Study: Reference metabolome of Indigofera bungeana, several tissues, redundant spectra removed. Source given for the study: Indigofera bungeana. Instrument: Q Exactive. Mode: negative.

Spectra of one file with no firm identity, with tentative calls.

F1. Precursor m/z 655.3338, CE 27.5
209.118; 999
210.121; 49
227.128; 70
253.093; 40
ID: Likely formula C33H52O13 ([M-H]-, ion C33H51O13-).
Annotated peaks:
- 253.093 C9H17O8-
- 227.128 C12H19O4-
- 209.118 C12H17O3-

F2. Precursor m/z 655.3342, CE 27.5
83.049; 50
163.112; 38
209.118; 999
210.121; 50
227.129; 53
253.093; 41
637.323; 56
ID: Likely formula C33H52O13 ([M-H]-, ion C33H51O13-).
Annotated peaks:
- 637.323 C33H49O12- (loss of H2O)
- 253.093 C9H17O8-
- 227.129 C12H19O4-
- 209.118 C12H17O3-

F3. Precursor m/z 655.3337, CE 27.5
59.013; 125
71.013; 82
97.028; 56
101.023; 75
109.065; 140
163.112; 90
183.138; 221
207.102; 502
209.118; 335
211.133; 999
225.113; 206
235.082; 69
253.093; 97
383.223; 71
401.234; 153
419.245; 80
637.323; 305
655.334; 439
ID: Likely formula C33H52O13 ([M-H]-, ion C33H51O13-).
Annotated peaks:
- 655.334 C33H51O13- precursor
- 637.323 C33H49O12- (loss of H2O)
- 419.245 C24H35O6-
- 401.234 C24H33O5-
- 383.223 C24H31O4-
- 253.093 C9H17O8-
- 235.082 C9H15O7-
- 225.113 C12H17O4-
- 211.133 C12H19O3-
- 209.118 C12H17O3-
- 207.102 C12H15O3-
- 183.138 C11H19O2-

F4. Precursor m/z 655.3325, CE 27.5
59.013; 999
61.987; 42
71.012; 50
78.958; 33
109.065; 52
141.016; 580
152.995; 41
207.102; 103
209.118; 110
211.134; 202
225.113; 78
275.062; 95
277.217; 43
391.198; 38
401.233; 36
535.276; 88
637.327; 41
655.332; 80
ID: Ion formula probably C33H51O13-. The call may need more than this one scan.

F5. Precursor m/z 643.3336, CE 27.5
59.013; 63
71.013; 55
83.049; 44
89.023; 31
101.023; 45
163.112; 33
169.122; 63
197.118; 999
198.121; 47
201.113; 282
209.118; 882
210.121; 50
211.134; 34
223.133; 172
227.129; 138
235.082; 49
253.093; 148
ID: Likely formula C32H52O13 ([M-H]-, ion C32H51O13-).
Annotated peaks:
- 253.093 C9H17O8-
- 235.082 C9H15O7-
- 227.129 C12H19O4-
- 223.133 C13H19O3-
- 209.118 C12H17O3-
- 201.113 C10H17O4-
- 197.118 C11H17O3-

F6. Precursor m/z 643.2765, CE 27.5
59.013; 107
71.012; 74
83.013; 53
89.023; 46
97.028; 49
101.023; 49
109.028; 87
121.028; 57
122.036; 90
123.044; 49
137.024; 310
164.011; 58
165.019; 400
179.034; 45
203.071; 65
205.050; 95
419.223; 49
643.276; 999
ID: By mass alone: 122.036 C5H4N3O-.

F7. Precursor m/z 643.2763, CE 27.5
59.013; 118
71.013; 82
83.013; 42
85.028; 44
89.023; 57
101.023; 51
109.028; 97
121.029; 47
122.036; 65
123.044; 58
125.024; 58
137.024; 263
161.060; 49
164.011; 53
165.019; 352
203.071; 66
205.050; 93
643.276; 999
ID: By mass alone: 122.036 C5H4N3O-.

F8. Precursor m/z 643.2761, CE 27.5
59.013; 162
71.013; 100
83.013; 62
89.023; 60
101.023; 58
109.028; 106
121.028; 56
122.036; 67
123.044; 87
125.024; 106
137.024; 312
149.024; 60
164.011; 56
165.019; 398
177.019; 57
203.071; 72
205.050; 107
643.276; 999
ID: By mass alone: 122.036 C5H4N3O-.

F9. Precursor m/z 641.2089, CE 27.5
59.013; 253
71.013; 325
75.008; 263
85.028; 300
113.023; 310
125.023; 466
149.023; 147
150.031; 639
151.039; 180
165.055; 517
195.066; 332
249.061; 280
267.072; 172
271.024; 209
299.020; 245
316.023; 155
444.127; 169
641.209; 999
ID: By mass alone: 150.031 C6H4N3O2-.

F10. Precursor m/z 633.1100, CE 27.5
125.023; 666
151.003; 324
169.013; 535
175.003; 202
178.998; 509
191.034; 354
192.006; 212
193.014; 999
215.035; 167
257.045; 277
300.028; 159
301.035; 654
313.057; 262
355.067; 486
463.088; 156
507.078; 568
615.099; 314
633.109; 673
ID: Tentatively O=C(OCC1OC(OC2C(=O)c3c(O)cc(O)cc3OC2c2cc(O)c(O)c(O)c2)C(O)C(O)C1O)c1cc(O)c(O)c(O)c1 or a related isomer (C28H26O17, [M-H]-).
Annotated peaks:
- 633.109 C28H25O17- precursor
- 615.099 C28H23O16- (loss of H2O)
- 507.078 C22H19O14-
- 463.088 C21H19O12-
- 355.067 C15H15O10-
- 313.057 C13H13O9-
- 301.035 C15H9O7-
- 300.028 C15H8O7-•
- 257.045 C14H9O5-
- 215.035 C12H7O4-
- 193.014 C9H5O5-
- 191.034 C10H7O4-
- 169.013 C7H5O5-
Candidates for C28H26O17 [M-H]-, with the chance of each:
- O=C(OCC1OC(OC2C(=O)c3c(O)cc(O)cc3OC2c2cc(O)c(O)c(O)c2)C(O)C(O)C1O)c1cc(O)c(O)c(O)c1 (15%)
- O=C(OC1C(OC2C(=O)c3c(O)cc(O)cc3OC2c2cc(O)c(O)c(O)c2)OC(CO)C(O)C1O)c1cc(O)c(O)c(O)c1 (5%)
- none of these (80%)

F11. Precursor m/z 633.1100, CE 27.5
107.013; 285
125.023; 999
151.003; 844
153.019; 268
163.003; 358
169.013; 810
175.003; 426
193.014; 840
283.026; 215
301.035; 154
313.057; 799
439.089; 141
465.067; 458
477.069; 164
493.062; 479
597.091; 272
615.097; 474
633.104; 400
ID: Likely formula C28H26O17 ([M-H]-, ion C28H25O17-).
Annotated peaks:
- 633.104 C28H25O17- precursor
- 597.091 C28H21O15- (loss of 2 H2O)
- 493.062 C21H17O14-
- 477.069 C21H17O13-
- 465.067 C20H17O13-
- 439.089 C19H19O12-
- 313.057 C13H13O9-
- 301.035 C15H9O7-
- 193.014 C9H5O5-
- 169.013 C7H5O5-
- 153.019 C7H5O4-
Candidates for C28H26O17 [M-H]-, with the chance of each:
- O=C(OCC1OC(OC2C(=O)c3c(O)cc(O)cc3OC2c2cc(O)c(O)c(O)c2)C(O)C(O)C1O)c1cc(O)c(O)c(O)c1 (7%)
- 3'-(2'',3''-Digalloylglucosyl)-phloroacetophenone, CC(=O)c1c(O)cc(O)c(C2OC(CO)C(O)C(OC(=O)c3cc(O)c(O)c(O)c3)C2OC(=O)c2cc(O)c(O)c(O)c2)c1O (3%)
- none of these (90%)

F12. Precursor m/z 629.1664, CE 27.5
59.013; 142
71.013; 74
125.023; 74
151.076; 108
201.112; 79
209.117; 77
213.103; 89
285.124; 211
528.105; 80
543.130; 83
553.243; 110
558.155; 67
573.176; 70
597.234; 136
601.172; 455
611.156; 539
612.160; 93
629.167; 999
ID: Losses from the precursor: H2O to 611.156, CO to 601.172.

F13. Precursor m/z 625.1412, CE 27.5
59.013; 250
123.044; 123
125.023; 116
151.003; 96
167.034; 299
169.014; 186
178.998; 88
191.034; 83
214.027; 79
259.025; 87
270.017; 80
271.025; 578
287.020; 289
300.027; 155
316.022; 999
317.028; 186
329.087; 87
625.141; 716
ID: Tentatively myricetin 3-O-[beta-glucosyl-(1->2)-rhamnoside], CC1OC(Oc2c(-c3cc(O)c(O)c(O)c3)oc3cc(O)cc(O)c3c2=O)C(OC2OC(CO)C(O)C(O)C2O)C(O)C1O or a related isomer (C27H30O17, [M-H]-). Likely class: Flavonoids.
Annotated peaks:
- 625.141 C27H29O17- precursor
- 329.087 C14H17O9-
- 316.022 C15H8O8-•
- 300.027 C15H8O7-•
- 259.025 C13H7O6-
- 191.034 C10H7O4-
- 169.014 C7H5O5-
- 167.034 C8H7O4-
Candidates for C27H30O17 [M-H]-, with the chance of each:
- myricetin 3-O-[beta-glucosyl-(1->2)-rhamnoside], CC1OC(Oc2c(-c3cc(O)c(O)c(O)c3)oc3cc(O)cc(O)c3c2=O)C(OC2OC(CO)C(O)C(O)C2O)C(O)C1O (23%)
- myricetin-3-rutinoside, CC1OC(OCC2OC(Oc3c(-c4cc(O)c(O)c(O)c4)oc4cc(O)cc(O)c4c3=O)C(O)C(O)C2O)C(O)C(O)C1O (13%)
- CC1OC(Oc2c(-c3cc(O)c(O)c(O)c3)oc3cc(O)cc(O)c3c2=O)C(O)C(OC2OC(CO)C(O)C(O)C2O)C1O (5%)
- none of these (59%)

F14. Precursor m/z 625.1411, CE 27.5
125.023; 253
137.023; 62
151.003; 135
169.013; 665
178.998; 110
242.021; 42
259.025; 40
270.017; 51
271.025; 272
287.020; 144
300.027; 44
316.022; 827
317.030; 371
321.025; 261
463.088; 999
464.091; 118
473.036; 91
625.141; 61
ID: Tentatively CC1OC(OC2C(O)C(CO)OC(Oc3c(-c4cc(O)c(O)c(O)c4)oc4cc(O)cc(O)c4c3=O)C2O)C(O)C(O)C1O or a related isomer (C27H30O17, [M-H]-). Likely class: Flavonoids.
Annotated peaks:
- 625.141 C27H29O17- precursor
- 463.088 C21H19O12-
- 321.025 C14H9O9-
- 317.030 C15H9O8-
- 316.022 C15H8O8-•
- 259.025 C13H7O6-
- 169.013 C7H5O5-

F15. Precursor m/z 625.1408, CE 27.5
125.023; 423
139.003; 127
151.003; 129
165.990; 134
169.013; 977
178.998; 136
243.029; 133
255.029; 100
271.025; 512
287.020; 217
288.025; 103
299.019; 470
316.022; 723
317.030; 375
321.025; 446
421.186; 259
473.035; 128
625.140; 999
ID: Ion formula C27H29O17-; adduct and structure open. Likely class: Flavonoids.
Annotated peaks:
- 625.140 C27H29O17- precursor
- 321.025 C14H9O9-
- 317.030 C15H9O8-
- 316.022 C15H8O8-•
- 243.029 C13H7O5-
